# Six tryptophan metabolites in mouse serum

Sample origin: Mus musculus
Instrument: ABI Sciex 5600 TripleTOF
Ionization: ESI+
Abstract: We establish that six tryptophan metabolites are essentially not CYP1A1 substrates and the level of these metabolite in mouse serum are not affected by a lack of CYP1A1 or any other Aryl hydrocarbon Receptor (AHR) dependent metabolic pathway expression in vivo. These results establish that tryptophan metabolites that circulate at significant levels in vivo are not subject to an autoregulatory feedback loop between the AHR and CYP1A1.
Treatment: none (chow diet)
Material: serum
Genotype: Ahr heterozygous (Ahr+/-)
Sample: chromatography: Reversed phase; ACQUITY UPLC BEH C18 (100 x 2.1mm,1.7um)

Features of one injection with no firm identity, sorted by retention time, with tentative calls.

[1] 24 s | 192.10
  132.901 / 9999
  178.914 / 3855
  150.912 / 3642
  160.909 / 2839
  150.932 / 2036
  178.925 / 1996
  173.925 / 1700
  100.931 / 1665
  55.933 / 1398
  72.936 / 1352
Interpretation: Reads as inorganic or metal-containing ion. (p = 0.80)

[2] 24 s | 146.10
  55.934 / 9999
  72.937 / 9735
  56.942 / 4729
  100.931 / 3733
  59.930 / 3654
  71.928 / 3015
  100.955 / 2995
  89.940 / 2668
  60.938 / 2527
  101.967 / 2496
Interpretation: Reads as inorganic or metal-containing ion. (p = 0.80)

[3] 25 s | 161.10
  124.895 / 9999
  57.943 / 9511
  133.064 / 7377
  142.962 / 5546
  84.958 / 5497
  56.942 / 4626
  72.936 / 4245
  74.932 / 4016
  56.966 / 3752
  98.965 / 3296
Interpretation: Reads as inorganic or metal-containing ion. A better scan would help confirm this. (p = 0.78)
